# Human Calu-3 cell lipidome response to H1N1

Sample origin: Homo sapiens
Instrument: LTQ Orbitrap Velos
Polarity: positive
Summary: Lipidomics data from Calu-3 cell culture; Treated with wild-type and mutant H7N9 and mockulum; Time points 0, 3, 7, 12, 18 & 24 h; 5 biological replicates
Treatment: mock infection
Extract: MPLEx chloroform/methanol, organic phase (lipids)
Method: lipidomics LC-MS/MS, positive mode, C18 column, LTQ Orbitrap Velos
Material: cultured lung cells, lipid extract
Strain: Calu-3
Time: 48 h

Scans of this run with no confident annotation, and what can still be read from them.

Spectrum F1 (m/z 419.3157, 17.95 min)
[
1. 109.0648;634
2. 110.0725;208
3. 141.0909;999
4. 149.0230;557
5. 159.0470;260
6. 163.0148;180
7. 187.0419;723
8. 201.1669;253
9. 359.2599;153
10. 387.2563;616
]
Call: C26H43O4+; most likely C26H42O4 as [M+H]+. No structure assigned. Likely class: Benzene and substituted derivatives. A better scan would help confirm this. Confidence 0.76.
Annotated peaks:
  109.0648 = C7H9O+
  141.0909 = C8H13O2+
  149.0230 = C8H5O3+
Candidates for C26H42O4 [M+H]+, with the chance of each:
  0.11 Diisononyl phthalate, CC(C)CCCCCCOC(=O)c1ccccc1C(=O)OCCCCCCC(C)C
  0.03 Octyl decyl phthalate, CCCCCCCCCCOC(=O)c1ccccc1C(=O)OCCCCCCCC
  0.86 other

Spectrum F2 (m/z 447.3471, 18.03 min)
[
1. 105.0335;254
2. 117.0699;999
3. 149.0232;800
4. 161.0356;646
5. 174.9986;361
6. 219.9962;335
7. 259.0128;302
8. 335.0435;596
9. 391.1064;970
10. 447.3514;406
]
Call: Composition C28H47O4+; not identified further.

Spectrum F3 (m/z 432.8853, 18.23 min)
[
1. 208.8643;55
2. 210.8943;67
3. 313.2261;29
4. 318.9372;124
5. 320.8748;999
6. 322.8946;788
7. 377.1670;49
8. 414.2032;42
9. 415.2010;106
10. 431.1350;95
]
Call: Likely inorganic or metal-containing ion. A better scan would help confirm this. Confidence 0.78.

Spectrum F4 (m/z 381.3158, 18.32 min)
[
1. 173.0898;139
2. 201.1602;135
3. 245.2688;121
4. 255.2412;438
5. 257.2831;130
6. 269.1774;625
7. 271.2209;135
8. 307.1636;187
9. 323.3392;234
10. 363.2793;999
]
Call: Ion formula probably C27H41O+. A better scan would help confirm this. Much of the strong signal is not assigned to this ion.

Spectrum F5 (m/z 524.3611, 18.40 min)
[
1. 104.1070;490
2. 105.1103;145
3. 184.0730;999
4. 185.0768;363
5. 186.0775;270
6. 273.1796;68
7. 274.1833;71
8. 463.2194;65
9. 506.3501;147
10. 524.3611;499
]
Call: Mass differences fit H2O to 506.3501. By mass alone: 104.1070 C5H14NO+.

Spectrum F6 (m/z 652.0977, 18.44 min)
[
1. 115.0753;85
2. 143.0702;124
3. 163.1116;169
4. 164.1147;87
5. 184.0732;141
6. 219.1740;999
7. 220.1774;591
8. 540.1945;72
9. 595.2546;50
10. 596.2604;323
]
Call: By mass alone: 163.1116 C11H15O+, 143.0702 C7H11O3+, 115.0753 C6H11O2+.

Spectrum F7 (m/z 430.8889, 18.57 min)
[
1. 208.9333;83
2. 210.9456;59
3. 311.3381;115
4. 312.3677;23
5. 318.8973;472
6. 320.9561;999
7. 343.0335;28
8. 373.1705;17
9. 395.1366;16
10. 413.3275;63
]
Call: Likely inorganic or metal-containing ion. Confidence 0.80.

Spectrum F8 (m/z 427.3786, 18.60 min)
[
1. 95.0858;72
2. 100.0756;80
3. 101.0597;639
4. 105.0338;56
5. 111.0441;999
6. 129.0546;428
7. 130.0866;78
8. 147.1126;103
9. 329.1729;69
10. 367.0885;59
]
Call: C26H51O4+; most likely C26H50O4 as [M+H]+. No structure assigned. Likely class: Fatty Acyls. Confidence 0.95.
Annotated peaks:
  95.0858 = C7H11+
  101.0597 = C5H9O2+
  105.0338 = C7H5O+
  111.0441 = C6H7O2+
  129.0546 = C6H9O3+
Candidates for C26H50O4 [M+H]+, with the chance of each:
  0.21 bis(8-methylnonyl) hexanedioate, CC(C)CCCCCCCOC(=O)CCCCC(=O)OCCCCCCCC(C)C
  0.08 didecyl hexanedioate, CCCCCCCCCCOC(=O)CCCCC(=O)OCCCCCCCCCC
  0.03 bis(5-methyl-2-propan-2-ylhexyl) hexanedioate, CC(C)CCC(COC(=O)CCCCC(=O)OCC(CCC(C)C)C(C)C)C(C)C
  0.68 other

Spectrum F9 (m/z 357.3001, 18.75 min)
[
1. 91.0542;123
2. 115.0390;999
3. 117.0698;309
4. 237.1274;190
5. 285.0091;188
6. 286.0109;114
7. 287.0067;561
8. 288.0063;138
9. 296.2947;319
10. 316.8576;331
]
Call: C21H41O4+; most likely C21H40O4 as [M+H]+. No structure assigned.

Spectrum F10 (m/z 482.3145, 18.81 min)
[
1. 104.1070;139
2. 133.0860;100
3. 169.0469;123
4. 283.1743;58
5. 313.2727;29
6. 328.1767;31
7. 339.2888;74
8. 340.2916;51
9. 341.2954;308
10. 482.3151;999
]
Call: Mass differences fit C2H8NO4P to 341.2954. By mass alone: 133.0860 C6H13O3+, 104.1070 C5H14NO+.

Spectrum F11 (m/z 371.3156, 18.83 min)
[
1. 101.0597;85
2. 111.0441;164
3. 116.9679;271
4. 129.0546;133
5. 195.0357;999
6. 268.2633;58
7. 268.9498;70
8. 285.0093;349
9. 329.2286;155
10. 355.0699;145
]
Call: Ion formula probably C22H43O4+.

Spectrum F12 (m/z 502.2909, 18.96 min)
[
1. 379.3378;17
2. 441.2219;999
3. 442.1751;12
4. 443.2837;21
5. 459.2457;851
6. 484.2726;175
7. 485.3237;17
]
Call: Composition C23H46NNaO7P+; not identified further. A better scan would help confirm this.

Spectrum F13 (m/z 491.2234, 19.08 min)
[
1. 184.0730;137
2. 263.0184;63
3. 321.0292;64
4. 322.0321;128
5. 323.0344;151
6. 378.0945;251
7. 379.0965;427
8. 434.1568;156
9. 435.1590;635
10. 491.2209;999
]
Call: Mass differences fit C4H8 to 435.1590. Formula candidates: C21H35N2O11+ (49% of fragment height).

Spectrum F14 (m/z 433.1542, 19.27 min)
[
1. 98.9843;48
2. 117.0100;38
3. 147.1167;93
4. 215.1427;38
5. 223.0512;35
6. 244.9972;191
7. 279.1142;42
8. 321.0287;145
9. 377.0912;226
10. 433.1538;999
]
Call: Mass differences fit C4H8 to 377.0912. By mass alone: 147.1167 C11H15+. Formula candidates: C19H31O7P2+ (94% of fragment height).

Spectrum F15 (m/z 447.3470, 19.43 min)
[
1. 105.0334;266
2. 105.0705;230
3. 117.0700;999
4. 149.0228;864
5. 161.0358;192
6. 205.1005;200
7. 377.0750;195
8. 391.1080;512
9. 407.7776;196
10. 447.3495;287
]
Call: Tentatively Didecyl phthalate, CCCCCCCCCCOC(=O)c1ccccc1C(=O)OCCCCCCCCCC or a related isomer (C28H46O4, [M+H]+).
